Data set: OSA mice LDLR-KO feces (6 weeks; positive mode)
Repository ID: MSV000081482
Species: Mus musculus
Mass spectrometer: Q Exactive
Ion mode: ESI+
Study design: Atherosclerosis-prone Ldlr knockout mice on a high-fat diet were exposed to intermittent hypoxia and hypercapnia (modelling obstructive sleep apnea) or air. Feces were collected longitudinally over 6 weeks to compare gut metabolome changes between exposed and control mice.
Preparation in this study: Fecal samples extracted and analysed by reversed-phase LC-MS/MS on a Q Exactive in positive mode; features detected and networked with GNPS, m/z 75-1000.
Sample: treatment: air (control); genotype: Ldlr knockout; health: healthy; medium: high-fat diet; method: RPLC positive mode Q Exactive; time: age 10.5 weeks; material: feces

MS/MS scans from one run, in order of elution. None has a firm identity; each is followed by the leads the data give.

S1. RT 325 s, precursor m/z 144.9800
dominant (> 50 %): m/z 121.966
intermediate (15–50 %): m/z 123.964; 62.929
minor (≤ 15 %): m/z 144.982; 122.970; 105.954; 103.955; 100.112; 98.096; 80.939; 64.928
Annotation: Reads as inorganic or metal-containing ion. (p = 0.80)

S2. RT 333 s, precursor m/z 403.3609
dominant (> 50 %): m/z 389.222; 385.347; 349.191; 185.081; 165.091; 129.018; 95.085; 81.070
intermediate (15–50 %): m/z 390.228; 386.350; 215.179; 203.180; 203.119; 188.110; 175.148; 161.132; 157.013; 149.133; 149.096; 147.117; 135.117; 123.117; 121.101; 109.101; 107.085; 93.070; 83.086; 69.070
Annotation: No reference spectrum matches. Formula: undetermined. Small ions: 135.117 C10H15+, 123.117 C9H15+, 121.101 C9H13+, 109.101 C8H13+, 107.085 C8H11+, 95.085 C7H11+, 81.070 C6H9+, 69.070 C5H9+.

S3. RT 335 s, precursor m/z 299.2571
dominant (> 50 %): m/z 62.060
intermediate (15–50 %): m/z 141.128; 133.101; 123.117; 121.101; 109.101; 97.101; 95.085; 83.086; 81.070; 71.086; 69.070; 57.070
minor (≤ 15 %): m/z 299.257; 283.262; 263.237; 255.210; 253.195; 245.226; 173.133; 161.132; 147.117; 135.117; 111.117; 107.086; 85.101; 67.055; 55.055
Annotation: Fragments: 97.101 C7H13+, 71.086 C5H11+, 57.070 C4H9+. Composition C18H35O3+; not identified further. Likely class: Fatty Acyls. (p = 1.00).
Candidates for C18H34O3 [M+H]+, with the chance of each: 10-Oxooctadecanoic acid, CCCCCCCCC(=O)CCCCCCCCC(=O)O: 12%; FA 18:1+1O, CCCCCCCCC1OC1CCCCCCCC(=O)O: 7%; not listed: 81%

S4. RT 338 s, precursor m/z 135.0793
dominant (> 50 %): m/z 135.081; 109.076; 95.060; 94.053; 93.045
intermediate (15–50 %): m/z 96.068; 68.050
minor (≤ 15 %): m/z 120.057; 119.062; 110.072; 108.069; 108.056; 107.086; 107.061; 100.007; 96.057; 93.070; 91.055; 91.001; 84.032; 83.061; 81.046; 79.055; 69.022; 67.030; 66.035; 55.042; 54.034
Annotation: Ion formula probably C9H11O+. This scan alone may not settle the call. Some main peaks are unassigned, so the spectrum may be mixed.

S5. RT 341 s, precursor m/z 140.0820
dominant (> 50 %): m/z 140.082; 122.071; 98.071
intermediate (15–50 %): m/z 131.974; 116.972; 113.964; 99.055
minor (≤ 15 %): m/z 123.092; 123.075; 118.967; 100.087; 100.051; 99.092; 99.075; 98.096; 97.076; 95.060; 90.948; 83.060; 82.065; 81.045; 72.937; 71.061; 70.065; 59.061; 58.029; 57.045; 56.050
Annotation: Likely formula C6H9N3O ([M+H]+, ion C6H10N3O+). (p = 0.84)

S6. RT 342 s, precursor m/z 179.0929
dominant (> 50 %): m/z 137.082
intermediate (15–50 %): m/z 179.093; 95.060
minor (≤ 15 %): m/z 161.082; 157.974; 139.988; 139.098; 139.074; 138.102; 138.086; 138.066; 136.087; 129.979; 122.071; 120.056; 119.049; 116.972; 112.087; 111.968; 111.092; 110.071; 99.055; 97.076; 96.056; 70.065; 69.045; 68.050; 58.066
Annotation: Likely formula C8H10N4O ([M+H]+, ion C8H11N4O+). (p = 0.85)

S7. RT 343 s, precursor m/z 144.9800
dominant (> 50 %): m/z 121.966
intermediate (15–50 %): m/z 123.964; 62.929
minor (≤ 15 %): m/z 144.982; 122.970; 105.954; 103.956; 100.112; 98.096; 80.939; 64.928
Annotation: Reads as inorganic or metal-containing ion. (p = 0.80)

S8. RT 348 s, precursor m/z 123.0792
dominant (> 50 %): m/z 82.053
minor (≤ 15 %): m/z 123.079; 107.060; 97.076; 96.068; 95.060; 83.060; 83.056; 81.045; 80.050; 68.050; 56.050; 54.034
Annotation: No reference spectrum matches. Formula: undetermined. Small ions: 83.060 C4H7N2+, 81.045 C4H5N2+.

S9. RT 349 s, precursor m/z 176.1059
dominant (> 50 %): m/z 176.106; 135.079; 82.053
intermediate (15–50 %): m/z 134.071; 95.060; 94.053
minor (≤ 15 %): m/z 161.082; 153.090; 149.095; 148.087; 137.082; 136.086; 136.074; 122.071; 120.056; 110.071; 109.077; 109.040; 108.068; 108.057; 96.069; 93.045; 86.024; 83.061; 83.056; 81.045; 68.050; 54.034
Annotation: Ion formula probably C11H14NO+. The call may need more than this one scan.

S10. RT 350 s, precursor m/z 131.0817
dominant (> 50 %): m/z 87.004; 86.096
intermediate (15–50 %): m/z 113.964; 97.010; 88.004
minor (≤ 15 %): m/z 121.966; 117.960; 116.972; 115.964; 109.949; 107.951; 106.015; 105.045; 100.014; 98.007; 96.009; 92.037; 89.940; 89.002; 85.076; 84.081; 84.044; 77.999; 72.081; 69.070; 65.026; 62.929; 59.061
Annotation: Ion formula probably C5H11N2O2+. This ion alone may not settle the call. Some main peaks are unassigned, so the spectrum may be mixed.

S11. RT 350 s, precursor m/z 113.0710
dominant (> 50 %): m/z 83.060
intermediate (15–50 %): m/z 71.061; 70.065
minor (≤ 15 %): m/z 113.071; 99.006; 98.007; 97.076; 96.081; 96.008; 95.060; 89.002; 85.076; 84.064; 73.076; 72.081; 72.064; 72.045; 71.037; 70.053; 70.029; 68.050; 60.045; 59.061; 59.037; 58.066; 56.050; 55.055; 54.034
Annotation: Likely formula C5H8N2O ([M+H]+, ion C5H9N2O+). (p = 0.78)

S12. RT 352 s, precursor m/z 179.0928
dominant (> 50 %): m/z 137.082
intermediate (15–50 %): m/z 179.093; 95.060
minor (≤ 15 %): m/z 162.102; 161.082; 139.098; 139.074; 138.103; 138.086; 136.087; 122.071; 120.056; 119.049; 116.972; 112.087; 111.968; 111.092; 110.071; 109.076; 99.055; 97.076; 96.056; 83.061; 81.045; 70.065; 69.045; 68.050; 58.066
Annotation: Likely formula C8H10N4O ([M+H]+, ion C8H11N4O+). (p = 0.85)

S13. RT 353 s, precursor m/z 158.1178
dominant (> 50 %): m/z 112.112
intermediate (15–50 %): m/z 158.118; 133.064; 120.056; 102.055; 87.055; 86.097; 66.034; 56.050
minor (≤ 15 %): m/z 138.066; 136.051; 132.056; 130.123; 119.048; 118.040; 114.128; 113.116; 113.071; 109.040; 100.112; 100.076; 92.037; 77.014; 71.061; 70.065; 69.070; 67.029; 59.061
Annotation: Peaks explained: 112.112 C7H14N+, 86.097 C5H12N+. Likely formula C8H15NO2 ([M+H]+, ion C8H16NO2+). (p = 0.85).
Candidates for C8H15NO2 [M+H]+, with the chance of each: 2-methyl-4-(2-methylpropyl)-1,3-oxazolidin-5-one, CC(C)CC1NC(C)OC1=O: 19%; not listed: 81%

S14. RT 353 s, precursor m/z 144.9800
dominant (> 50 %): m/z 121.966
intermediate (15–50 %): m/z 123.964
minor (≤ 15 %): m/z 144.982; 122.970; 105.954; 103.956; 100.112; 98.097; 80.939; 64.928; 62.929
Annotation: Reads as inorganic or metal-containing ion. (p = 0.80)

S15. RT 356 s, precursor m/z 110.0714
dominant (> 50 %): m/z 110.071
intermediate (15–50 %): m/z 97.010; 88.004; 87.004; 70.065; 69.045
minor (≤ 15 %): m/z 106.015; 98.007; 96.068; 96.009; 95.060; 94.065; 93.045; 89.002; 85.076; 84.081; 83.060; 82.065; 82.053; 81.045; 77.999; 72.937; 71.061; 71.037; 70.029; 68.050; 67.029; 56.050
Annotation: Composition C5H8N3+; not identified further. This scan alone may not settle the call.

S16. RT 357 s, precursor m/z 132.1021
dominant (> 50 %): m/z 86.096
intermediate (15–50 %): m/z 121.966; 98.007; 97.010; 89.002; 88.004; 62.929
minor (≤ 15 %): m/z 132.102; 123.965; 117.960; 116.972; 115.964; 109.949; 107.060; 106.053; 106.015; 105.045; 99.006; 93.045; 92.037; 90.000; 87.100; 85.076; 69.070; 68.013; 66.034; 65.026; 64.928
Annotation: Likely formula C6H13NO2 ([M+H]+, ion C6H14NO2+). Some main peaks are unassigned, so the spectrum may be mixed.

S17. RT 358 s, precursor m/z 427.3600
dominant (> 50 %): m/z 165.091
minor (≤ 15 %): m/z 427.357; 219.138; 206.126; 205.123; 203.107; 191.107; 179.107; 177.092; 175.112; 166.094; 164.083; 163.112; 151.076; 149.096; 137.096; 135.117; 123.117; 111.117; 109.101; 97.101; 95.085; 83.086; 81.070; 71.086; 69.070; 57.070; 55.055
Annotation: Fragment formulas: 205.123 C13H17O2+, 165.091 C10H13O2+, 83.086 C6H11+, 69.070 C5H9+. Likely formula C29H46O2 ([M+H]+, ion C29H47O2+). Likely class: Prenol lipids. (p = 0.84).
Candidates for C29H46O2 [M+H]+, with the chance of each: CC(C)=CCCC(C)=CCCC(C)CCCC1(C)CCc2c(C)c(O)c(C)c(C)c2O1: 49%; not listed: 51%

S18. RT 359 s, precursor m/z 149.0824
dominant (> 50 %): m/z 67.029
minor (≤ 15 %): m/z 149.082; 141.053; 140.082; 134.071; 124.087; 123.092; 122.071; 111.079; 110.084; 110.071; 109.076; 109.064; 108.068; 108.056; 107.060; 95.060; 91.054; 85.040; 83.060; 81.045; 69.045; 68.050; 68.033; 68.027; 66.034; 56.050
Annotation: Assigned ions: 122.071 C6H8N3+, 110.071 C5H8N3+, 109.076 C6H9N2+, 107.060 C6H7N2+, 67.029 C3H3N2+. Likely formula C7H8N4 ([M+H]+, ion C7H9N4+). (p = 0.79).
Candidates for C7H8N4 [M+H]+, with the chance of each: (2,6-dimethylpyrimidin-4-yl)cyanamide, Cc1cc(NC#N)nc(C)n1: 40%; (4,6-Dimethylpyrimidin-2-yl)cyanamide, Cc1cc(C)nc(NC#N)n1: 14%; 5,7-dimethyl-[1,2,4]triazolo[1,5-a]pyrimidine, Cc1cc(C)n2ncnc2n1: 10%; not listed: 36%

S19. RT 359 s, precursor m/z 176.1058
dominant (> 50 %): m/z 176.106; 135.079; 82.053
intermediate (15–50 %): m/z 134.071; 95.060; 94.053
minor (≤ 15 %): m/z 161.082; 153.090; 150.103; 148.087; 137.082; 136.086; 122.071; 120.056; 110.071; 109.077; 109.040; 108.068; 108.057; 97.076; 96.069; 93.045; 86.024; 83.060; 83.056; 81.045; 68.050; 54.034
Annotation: Ion formula probably C11H14NO+. The call may need more than this one scan.
